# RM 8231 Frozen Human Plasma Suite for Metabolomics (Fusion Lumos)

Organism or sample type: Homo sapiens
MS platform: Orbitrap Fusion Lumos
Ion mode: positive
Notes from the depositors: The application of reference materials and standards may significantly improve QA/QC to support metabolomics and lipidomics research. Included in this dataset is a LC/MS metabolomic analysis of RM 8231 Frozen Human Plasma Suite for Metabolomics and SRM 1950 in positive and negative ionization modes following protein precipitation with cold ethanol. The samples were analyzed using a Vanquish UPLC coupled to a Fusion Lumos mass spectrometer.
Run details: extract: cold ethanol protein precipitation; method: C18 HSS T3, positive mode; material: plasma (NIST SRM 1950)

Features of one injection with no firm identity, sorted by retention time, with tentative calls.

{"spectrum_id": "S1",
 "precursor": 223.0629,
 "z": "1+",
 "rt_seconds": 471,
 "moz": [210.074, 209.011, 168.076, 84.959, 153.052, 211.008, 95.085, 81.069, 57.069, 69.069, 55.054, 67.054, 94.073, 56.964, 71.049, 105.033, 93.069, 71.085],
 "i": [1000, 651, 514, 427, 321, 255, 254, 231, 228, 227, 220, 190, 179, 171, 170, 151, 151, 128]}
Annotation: By mass alone: 95.085 C7H11+, 93.069 C7H9+, 81.069 C6H9+, 71.085 C5H11+, 71.049 C4H7O+, 69.069 C5H9+, 67.054 C5H7+, 57.069 C4H9+, 55.054 C4H7+. No confident formula. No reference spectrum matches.

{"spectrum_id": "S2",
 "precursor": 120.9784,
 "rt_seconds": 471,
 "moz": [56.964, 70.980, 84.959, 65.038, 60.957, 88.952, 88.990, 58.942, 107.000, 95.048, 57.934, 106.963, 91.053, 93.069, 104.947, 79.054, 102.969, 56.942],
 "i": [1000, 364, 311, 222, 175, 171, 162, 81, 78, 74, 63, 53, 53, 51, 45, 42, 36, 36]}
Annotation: Neutral losses: CH4O to 88.952, C2H4O2 to 60.957. No confident formula. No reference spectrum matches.

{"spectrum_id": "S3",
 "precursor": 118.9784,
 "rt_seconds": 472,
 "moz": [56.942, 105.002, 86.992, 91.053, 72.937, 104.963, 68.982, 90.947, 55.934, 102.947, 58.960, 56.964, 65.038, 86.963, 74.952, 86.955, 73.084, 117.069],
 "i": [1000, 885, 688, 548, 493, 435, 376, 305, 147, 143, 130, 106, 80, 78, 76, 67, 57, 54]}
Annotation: Reads as iron adduct ion (FeC2H7O2+). Estimated probability 0.97.

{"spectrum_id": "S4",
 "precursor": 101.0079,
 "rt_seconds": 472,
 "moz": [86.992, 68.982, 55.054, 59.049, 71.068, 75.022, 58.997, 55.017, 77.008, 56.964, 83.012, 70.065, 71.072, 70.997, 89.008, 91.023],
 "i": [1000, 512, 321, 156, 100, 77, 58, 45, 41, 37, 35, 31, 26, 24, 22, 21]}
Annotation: Reads as magnesium adduct ion (MgC2H5O3+). Estimated probability 0.97.

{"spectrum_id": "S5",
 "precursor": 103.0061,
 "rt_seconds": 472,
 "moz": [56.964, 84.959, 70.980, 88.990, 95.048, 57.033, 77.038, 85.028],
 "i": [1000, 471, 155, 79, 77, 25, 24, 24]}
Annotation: Likely inorganic or metal-containing ion. Estimated probability 0.80.

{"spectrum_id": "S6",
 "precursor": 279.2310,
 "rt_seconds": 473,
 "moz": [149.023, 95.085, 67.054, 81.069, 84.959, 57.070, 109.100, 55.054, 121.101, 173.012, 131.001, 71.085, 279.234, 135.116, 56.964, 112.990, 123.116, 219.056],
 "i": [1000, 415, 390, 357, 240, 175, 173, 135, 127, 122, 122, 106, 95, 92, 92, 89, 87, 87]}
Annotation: Composition C18H31O2+; not identified further. Estimated probability 1.00.
Peak assignments: 55.054: C4H7+; 57.070: C4H9+; 67.054: C5H7+; 71.085: C5H11+; 81.069: C6H9+; 95.085: C7H11+; 109.100: C8H13+; 121.101: C9H13+; 123.116: C9H15+; 135.116: C10H15+

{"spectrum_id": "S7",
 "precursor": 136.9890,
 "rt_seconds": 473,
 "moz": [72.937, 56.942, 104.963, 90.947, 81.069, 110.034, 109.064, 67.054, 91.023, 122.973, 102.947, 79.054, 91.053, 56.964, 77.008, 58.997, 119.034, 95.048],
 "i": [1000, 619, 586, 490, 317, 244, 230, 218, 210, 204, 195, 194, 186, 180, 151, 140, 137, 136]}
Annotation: Reads as iron adduct ion (FeC2H9O3+). Estimated probability 0.97.

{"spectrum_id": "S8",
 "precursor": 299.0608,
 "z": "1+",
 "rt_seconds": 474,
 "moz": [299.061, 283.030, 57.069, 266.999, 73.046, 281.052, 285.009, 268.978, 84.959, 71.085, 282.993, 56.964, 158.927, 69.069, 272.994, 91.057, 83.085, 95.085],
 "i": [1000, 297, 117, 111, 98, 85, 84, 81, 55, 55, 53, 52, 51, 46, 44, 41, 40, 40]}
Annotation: Composition C10H11N4O7+; not identified further. May be an in-source fragment.

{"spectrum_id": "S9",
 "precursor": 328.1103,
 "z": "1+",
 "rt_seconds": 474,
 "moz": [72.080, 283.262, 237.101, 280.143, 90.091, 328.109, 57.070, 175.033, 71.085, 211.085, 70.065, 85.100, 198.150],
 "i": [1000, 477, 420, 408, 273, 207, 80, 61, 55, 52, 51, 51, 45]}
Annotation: By mass alone: 90.091 C4H12NO+, 85.100 C6H13+, 72.080 C4H10N+, 71.085 C5H11+, 70.065 C4H8N+, 57.070 C4H9+. No confident formula. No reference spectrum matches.

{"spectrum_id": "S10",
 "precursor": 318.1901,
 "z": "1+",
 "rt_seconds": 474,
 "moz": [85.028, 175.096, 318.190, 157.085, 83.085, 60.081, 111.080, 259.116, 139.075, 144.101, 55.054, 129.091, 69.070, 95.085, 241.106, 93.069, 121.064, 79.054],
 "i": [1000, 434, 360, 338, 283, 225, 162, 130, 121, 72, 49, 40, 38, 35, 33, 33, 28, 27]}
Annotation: Tentatively the lipid CAR 8:1;O2 (C15H27NO6, [M+H]+). Estimated probability 0.69.
Peak assignments: 55.054: C4H7+; 60.081: C3H10N+; 83.085: C6H11+; 85.028: C4H5O2+; 111.080: C7H11O+; 129.091: C7H13O2+; 139.075: C8H11O2+; 144.101: C7H14NO2+; 157.085: C8H13O3+; 175.096: C8H15O4+; 259.116: C12H19O6+; 318.190: precursor

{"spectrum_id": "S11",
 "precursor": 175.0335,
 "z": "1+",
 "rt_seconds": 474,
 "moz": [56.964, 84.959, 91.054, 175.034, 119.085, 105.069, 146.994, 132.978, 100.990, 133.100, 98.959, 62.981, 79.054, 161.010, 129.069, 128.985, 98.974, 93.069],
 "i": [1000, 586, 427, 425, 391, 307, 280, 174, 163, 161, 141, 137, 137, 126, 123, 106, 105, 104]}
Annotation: No confident formula. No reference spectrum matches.

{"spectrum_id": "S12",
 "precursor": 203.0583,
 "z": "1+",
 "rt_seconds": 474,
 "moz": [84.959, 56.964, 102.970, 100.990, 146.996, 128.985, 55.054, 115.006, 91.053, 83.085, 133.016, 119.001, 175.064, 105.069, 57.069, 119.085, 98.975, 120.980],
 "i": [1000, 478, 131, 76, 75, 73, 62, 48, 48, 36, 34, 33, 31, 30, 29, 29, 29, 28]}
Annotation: Reads as calcium adduct ion (CaC7H15O4+). Estimated probability 0.65.

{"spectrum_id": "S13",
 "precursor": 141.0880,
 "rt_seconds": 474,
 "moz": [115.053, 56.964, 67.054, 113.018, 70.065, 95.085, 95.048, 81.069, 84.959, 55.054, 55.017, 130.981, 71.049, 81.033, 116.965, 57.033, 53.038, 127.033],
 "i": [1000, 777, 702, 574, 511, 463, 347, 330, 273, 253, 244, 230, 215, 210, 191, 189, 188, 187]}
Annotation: By mass alone: 95.048 C6H7O+, 81.033 C5H5O+, 71.049 C4H7O+, 70.065 C4H8N+, 67.054 C5H7+. Commonly read as 70.065 (proline immonium), though other structures fit. No confident formula. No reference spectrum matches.

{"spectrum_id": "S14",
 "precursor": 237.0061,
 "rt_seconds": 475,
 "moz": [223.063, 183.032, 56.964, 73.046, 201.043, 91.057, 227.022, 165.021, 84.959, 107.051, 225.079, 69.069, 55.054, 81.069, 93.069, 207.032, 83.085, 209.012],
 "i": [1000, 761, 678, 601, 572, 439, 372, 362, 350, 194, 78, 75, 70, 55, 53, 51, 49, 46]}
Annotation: Reads as calcium adduct ion (CaC9H9O5+). Estimated probability 0.79.

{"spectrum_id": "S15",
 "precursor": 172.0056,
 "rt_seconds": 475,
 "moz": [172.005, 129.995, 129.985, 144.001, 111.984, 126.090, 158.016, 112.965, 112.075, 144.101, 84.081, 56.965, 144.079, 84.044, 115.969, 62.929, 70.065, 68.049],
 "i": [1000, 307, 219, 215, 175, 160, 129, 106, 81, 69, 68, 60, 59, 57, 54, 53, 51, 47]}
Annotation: Neutral losses: C2H2O to 129.995, C2H4O2 to 111.984. By mass alone: 84.044 C4H6NO+, 68.049 C4H6N+. Commonly read as 84.044 (glutamate or glutamine fragment), though other structures fit. No confident formula. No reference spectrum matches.
